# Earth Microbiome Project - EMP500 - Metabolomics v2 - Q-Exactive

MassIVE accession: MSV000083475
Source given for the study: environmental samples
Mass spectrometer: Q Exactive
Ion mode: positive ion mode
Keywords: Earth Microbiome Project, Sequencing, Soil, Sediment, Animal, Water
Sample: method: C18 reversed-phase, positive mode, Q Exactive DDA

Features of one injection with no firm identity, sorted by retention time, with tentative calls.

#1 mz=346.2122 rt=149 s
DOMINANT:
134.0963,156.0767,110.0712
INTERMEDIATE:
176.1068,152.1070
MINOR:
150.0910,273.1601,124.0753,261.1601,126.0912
Composition C19H28N3O3+; not identified further. A better scan would help confirm this. (p = 0.96).
Annotated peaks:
  273.1601 C16H21N2O2+ (loss of C3H7NO)
  261.1601 C15H21N2O2+ (loss of C4H7NO)
  176.1068 C11H14NO+
  156.0767 C6H10N3O2+
  152.1070 C9H14NO+
  150.0910 C9H12NO+
  134.0963 C9H12N+
  126.0912 C7H12NO+
  124.0753 C7H10NO+
  110.0712 C5H8N3+

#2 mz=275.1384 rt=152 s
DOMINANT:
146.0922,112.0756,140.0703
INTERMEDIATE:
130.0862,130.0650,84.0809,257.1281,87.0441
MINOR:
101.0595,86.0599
C15H19N2O3+; most likely C15H18N2O3 as [M+H]+. No structure assigned. (p = 0.91).
Candidates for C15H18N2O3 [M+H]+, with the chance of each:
  O=C(O)CCCCNCC(=O)c1c[nH]c2ccccc12 (in silico): 0.10
  not listed: 0.90
Annotated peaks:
  257.1281 C15H17N2O2+ (loss of H2O)
  140.0703 C7H10NO2+
  130.0862 C6H12NO2+
  130.0650 C9H8N+
  112.0756 C6H10NO+
  101.0595 C5H9O2+
  87.0441 C4H7O2+
  84.0809 C5H10N+

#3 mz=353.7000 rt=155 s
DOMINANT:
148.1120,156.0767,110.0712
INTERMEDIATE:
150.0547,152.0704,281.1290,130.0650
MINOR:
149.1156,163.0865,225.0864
Low-mass fragments fit 152.0704 C8H10NO2+, 148.1120 C10H14N+, 130.0650 C9H8N+, 110.0712 C5H8N3+. Commonly read as 110.0712 (histidine immonium), though other structures fit.

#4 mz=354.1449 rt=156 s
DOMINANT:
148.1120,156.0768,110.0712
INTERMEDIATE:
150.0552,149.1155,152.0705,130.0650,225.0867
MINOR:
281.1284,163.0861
Tentatively Cc1ncc(CO)c(C2NC(C(=O)O)Cc3c2[nH]c2ccccc32)c1O (C19H19N3O4, [M+H]+). (p = 0.53).
Candidates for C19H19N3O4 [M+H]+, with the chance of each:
  Cc1ncc(CO)c(C2NC(C(=O)O)Cc3c2[nH]c2ccccc32)c1O: 0.53
  not listed: 0.47
Annotated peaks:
  281.1284 C17H17N2O2+ (loss of C2H3NO2)
  225.0867 C10H13N2O4+
  163.0861 C9H11N2O+
  156.0768 C6H10N3O2+
  152.0705 C8H10NO2+
  150.0552 C8H8NO2+
  148.1120 C10H14N+
  130.0650 C9H8N+
  110.0712 C5H8N3+

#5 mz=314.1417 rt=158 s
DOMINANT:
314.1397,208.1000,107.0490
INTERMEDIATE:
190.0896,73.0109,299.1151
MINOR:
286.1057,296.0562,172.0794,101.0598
Candidate ion formulas, none certain: C15H24NO4S+, score 0.79. If right, neutral C15H23NO4S, [M+H]+. Assuming C15H24NO4S+: main product ions: 208.1000 C8H18NO3S+, 190.0896 C8H16NO2S+, 172.0794 C8H14NOS+, 107.0490 C7H7O+, 101.0598 C5H9O2+, 73.0109 C3H5S+.

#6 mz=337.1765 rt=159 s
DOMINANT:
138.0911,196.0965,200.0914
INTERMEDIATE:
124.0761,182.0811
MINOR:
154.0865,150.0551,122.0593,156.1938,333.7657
Low-mass fragments fit 154.0865 C8H12NO2+, 138.0911 C8H12NO+, 124.0761 C7H10NO+. Candidate ion formulas, none certain: C17H25N2O5+, score 0.13.

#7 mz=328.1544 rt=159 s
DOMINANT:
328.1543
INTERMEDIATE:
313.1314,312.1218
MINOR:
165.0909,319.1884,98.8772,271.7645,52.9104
Composition C19H22NO4+; not identified further.

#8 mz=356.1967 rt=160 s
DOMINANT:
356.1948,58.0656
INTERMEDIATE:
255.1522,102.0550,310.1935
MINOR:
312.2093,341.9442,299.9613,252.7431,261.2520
Low-mass fragments fit 102.0550 C4H8NO2+, 58.0656 C3H8N+.

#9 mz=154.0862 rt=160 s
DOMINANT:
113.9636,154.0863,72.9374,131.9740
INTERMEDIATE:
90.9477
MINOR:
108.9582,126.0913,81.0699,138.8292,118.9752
Composition C8H12NO2+; not identified further. Another ion of the same compound would help confirm this. Much of the strong signal is not assigned to this ion.

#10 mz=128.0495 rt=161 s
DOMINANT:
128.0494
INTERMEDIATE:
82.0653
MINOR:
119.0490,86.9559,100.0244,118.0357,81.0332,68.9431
Best ion formula, uncertain: C9H6N+. Another ion of the same compound would help confirm this.

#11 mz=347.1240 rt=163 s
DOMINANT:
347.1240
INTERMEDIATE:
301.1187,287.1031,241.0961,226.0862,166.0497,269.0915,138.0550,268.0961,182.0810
C17H19N2O6+; most likely C17H18N2O6 as [M+H]+. No structure assigned. (p = 0.79).
Annotated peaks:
  347.1240 precursor
  301.1187 C16H17N2O4+ (loss of CH2O2)
  287.1031 C15H15N2O4+ (loss of C2H4O2)
  269.0915 C15H13N2O3+ (loss of C2H6O3)
  268.0961 C16H14NO3+ (loss of CH5NO3)
  241.0961 C14H13N2O2+
  226.0862 C14H12NO2+
  182.0810 C9H12NO3+
  166.0497 C8H8NO3+
  138.0550 C7H8NO2+

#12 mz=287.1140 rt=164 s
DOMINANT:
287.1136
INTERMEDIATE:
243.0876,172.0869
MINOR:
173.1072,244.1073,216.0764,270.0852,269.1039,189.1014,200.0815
Tentatively 10-(2-hydroxyethyl)-7,8-dimethylbenzo[g]pteridine-2,4-dione, Cc1cc2nc3c(=O)[nH]c(=O)nc-3n(CCO)c2cc1C (C14H14N4O3, [M+H]+). (p = 0.65).
Candidates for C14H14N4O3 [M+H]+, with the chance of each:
  10-(2-hydroxyethyl)-7,8-dimethylbenzo[g]pteridine-2,4-dione, Cc1cc2nc3c(=O)[nH]c(=O)nc-3n(CCO)c2cc1C: 0.65
  not listed: 0.35
Annotated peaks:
  287.1136 precursor
  269.1039 C14H13N4O2+ (loss of H2O)
  244.1073 C13H14N3O2+ (loss of HNCO)
  243.0876 C12H11N4O2+ (loss of C2H4O)
  216.0764 C11H10N3O2+ (loss of C3H5NO)
  200.0815 C11H10N3O+ (loss of C3H5NO2)
  189.1014 C11H13N2O+ (loss of C3H2N2O2)
  173.1072 C11H13N2+
  172.0869 C10H10N3+

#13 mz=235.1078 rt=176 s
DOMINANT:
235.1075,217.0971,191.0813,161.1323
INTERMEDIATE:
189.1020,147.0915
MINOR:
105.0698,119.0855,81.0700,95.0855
Best ion formula, uncertain: C12H15N2O3+. (p = 0.68).
Candidates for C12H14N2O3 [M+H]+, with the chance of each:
  4-(2-hydroxyethyl)-6,7-dimethyl-1H-quinoxaline-2,3-dione, Cc1cc2[nH]c(=O)c(=O)n(CCO)c2cc1C: 0.31
  6-methyl-4-morpholin-4-yl-1H-furo[3,4-c]pyridin-3-one, Cc1cc2c(c(N3CCOCC3)n1)C(=O)OC2: 0.04
  not listed: 0.65
Annotated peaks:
  235.1075 precursor
  217.0971 C12H13N2O2+ (loss of H2O)
  191.0813 C10H11N2O2+ (loss of C2H4O)
  189.1020 C11H13N2O+ (loss of CH2O2)
  147.0915 C9H11N2+ (loss of C3H4O3)
  119.0855 C9H11+
  105.0698 C8H9+
  95.0855 C7H11+
  81.0700 C6H9+

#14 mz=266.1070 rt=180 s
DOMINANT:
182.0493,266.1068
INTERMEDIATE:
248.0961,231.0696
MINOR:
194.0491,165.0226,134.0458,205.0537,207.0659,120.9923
[M+H]+ of C11H15N5OS, probably CSc1nc(NCC=C(C)CO)c2[nH]cnc2n1. Likely class: Imidazopyrimidines. (p = 0.80).
Candidates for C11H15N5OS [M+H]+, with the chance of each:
  CSc1nc(NCC=C(C)CO)c2[nH]cnc2n1: 0.80
  not listed: 0.20
Annotated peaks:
  266.1068 precursor
  248.0961 C11H14N5S+ (loss of H2O)
  231.0696 C11H11N4S+ (loss of H2O + NH3)
  194.0491 C7H8N5S+ (loss of C4H8O)
  182.0493 C6H8N5S+ (loss of C5H8O)
  165.0226 C6H5N4S+
  134.0458 C5H4N5+

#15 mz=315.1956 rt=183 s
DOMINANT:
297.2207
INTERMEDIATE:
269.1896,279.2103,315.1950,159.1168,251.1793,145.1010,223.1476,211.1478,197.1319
Composition C20H27O3+; not identified further. (p = 1.00).
Annotated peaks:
  315.1950 precursor
  269.1896 C19H25O+ (loss of CH2O2)
  251.1793 C19H23+ (loss of CH2O2 + H2O)
  223.1476 C17H19+ (loss of C3H8O3)
  211.1478 C16H19+
  197.1319 C15H17+
  159.1168 C12H15+
  145.1010 C11H13+

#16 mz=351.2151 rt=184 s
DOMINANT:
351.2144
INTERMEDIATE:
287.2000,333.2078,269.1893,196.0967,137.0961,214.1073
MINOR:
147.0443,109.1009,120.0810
Precursor loses CH2O2 + H2O to 287.2000. Low-mass fragments fit 137.0961 C9H13O+, 120.0810 C8H10N+, 109.1009 C8H13+. Commonly read as 120.0810 (phenylalanine immonium), though other structures fit.

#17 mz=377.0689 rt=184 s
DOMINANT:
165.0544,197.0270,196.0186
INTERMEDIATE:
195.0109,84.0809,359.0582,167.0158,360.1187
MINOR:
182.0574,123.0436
Precursor loses H2O to 359.0582. Low-mass fragments fit 123.0436 C7H7O2+, 84.0809 C5H10N+. Commonly read as 84.0809 (lysine or pipecolate immonium), though other structures fit.

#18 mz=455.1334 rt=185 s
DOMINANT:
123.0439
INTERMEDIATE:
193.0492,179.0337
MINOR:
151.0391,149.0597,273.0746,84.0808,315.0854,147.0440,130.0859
C24H23O9+; most likely C24H22O9 as [M+H]+. No structure assigned. (p = 0.71).
Annotated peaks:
  273.0746 C15H13O5+
  193.0492 C10H9O4+
  179.0337 C9H7O4+
  151.0391 C8H7O3+
  149.0597 C9H9O2+
  123.0439 C7H7O2+

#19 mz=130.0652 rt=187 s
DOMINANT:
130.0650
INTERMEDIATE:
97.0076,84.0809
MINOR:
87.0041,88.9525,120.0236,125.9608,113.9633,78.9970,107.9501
Best ion formula, uncertain: C9H8N+.

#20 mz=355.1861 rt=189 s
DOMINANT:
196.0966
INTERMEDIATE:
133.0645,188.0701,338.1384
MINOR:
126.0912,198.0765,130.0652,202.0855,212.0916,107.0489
Best ion formula, uncertain: C17H27N2O6+. Another ion of the same compound would help confirm this. (p = 0.79).
Annotated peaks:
  212.0916 C10H14NO4+
  198.0765 C9H12NO4+
  196.0966 C10H14NO3+
  188.0701 C11H10NO2+
  133.0645 C9H9O+
  130.0652 C9H8N+
  126.0912 C7H12NO+
  107.0489 C7H7O+

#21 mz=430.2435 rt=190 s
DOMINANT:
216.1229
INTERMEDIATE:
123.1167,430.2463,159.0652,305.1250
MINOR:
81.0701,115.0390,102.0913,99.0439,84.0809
[M+H]+ of C21H35NO8, probably COC(=O)CCC(=O)OCCN1C(C)(C)CC(OC(=O)CCC(=O)OC)CC1(C)C. Likely class: Carboxylic acids and derivatives. (p = 0.76).
Candidates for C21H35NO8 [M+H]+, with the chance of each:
  COC(=O)CCC(=O)OCCN1C(C)(C)CC(OC(=O)CCC(=O)OC)CC1(C)C: 0.76
  not listed: 0.24
Annotated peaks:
  430.2463 precursor
  216.1229 C10H18NO4+
  159.0652 C7H11O4+
  123.1167 C9H15+
  115.0390 C5H7O3+
  102.0913 C5H12NO+
  99.0439 C5H7O2+
  84.0809 C5H10N+ tetrahydropyridinium (piperidine type)
  81.0701 C6H9+

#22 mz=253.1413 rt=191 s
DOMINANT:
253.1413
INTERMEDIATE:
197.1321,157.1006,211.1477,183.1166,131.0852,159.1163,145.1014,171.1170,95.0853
Best ion formula, uncertain: C12H22NaO4+. The call may need more than this one scan. (p = 0.62).
Annotated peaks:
  253.1413 precursor
  159.1163 C12H15+ (loss of H7NaO4)
  157.1006 C12H13+ (loss of H9NaO4)
  145.1014 C11H13+
  131.0852 C10H11+
  95.0853 C7H11+

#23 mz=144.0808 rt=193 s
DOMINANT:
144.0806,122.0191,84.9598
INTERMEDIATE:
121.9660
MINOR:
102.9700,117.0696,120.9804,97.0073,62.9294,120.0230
Composition C10H10N+; not identified further. Another ion of the same compound would help confirm this. Much of the strong signal is not assigned to this ion.

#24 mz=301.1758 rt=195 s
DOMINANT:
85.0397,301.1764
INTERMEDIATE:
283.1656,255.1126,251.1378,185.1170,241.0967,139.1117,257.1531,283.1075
Precursor loses H2O to 283.1656. Candidate ion formulas, none certain: C14H25N2O5+, score 0.85. If right, neutral C14H24N2O5, [M+H]+. Assuming C14H25N2O5+: fragment formulas: 283.1656 C14H23N2O4+, 185.1170 C10H17O3+, 139.1117 C9H15O+, 85.0397 C3H5N2O+.

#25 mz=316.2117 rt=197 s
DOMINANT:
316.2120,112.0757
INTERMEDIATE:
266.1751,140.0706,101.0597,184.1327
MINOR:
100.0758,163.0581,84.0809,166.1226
C16H30NO5+; most likely C16H29NO5 as [M+H]+. No structure assigned. (p = 0.84).
Annotated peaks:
  316.2120 precursor
  266.1751 C15H24NO3+ (loss of CH6O2)
  184.1327 C10H18NO2+
  166.1226 C10H16NO+
  140.0706 C7H10NO2+
  112.0757 C6H10NO+
  101.0597 C5H9O2+
  100.0758 C5H10NO+
  84.0809 C5H10N+

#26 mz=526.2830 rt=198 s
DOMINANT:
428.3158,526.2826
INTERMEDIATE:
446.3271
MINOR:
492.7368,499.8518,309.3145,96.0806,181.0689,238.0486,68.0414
Best ion formula, uncertain: C27H44NO7S+. (p = 0.69).
Annotated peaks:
  526.2826 precursor
  446.3271 C27H44NO4+ (loss of SO3)
  428.3158 C27H42NO3+ (loss of H2O4S)

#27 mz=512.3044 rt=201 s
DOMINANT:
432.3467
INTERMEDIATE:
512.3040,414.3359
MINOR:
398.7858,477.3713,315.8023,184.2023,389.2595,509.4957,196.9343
Best ion formula, uncertain: C27H46NO6S+. (p = 0.50).
Annotated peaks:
  512.3040 precursor
  432.3467 C27H46NO3+ (loss of SO3)
  414.3359 C27H44NO2+ (loss of H2O4S)

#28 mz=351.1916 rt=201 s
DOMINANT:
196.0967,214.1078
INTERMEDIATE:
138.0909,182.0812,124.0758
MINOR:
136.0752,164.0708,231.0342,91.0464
Best ion formula, uncertain: C18H27N2O5+. A better scan would help confirm this. (p = 0.73).
Annotated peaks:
  214.1078 C10H16NO4+
  196.0967 C10H14NO3+
  182.0812 C9H12NO3+
  164.0708 C9H10NO2+
  138.0909 C8H12NO+
  136.0752 C8H10NO+
  124.0758 C7H10NO+

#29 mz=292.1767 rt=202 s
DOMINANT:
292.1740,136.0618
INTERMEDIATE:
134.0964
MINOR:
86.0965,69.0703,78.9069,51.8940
Candidate ion formulas, none certain: C14H22N5O2+, score 0.59. If right, neutral C14H21N5O2, [M+H]+. Assuming C14H22N5O2+: peaks explained: 136.0618 C5H6N5+, 134.0964 C9H12N+, 86.0965 C5H12N+, 69.0703 C5H9+.

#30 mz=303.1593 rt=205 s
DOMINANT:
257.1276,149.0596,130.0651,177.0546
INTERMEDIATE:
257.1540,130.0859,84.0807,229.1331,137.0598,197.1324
Precursor loses CH2O2 to 257.1540. Low-mass fragments fit 137.0598 C8H9O2+, 130.0859 C6H12NO2+, 130.0651 C9H8N+, 84.0807 C5H10N+. Commonly read as 130.0651 (indole methylene), 84.0807 (lysine or pipecolate immonium), though other structures fit.

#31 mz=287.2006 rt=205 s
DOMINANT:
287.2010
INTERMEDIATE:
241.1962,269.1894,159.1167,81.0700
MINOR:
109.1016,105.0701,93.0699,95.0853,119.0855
Composition C19H27O2+; not identified further. (p = 0.99).
Annotated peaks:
  287.2010 precursor
  269.1894 C19H25O+ (loss of H2O)
  159.1167 C12H15+
  119.0855 C9H11+
  109.1016 C8H13+
  105.0701 C8H9+
  95.0853 C7H11+
  93.0699 C7H9+
  81.0700 C6H9+

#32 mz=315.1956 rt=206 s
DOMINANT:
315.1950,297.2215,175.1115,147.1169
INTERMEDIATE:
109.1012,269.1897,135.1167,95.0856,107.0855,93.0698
Precursor loses CH2O2 to 269.1897. Low-mass fragments fit 147.1169 C11H15+, 109.1012 C8H13+, 107.0855 C8H11+, 95.0856 C7H11+, 93.0698 C7H9+.

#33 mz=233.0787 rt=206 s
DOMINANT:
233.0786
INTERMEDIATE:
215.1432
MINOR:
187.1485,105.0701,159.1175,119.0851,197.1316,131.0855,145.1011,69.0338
Best ion formula, uncertain: C11H14NaO4+. A better scan would help confirm this.

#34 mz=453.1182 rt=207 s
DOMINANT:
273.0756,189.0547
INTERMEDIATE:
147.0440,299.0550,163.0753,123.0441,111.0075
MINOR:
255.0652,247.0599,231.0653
Best ion formula, uncertain: C24H21O9+. (p = 0.77).
Annotated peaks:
  299.0550 C16H11O6+
  273.0756 C15H13O5+
  255.0652 C15H11O4+
  247.0599 C13H11O5+
  231.0653 C13H11O4+
  189.0547 C11H9O3+
  163.0753 C10H11O2+
  147.0440 C9H7O2+
  123.0441 C7H7O2+
  111.0075 C5H3O3+
